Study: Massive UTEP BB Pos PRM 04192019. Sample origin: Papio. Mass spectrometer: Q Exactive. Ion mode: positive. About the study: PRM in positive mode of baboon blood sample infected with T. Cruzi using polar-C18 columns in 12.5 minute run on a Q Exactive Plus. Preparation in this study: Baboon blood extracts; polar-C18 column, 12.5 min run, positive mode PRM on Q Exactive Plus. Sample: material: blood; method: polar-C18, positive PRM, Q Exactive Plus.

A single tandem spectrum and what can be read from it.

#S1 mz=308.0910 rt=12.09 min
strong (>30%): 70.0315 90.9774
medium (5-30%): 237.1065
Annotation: Ion formula probably C10H18N3O6S+. Some main peaks are unassigned, so the spectrum may be mixed.
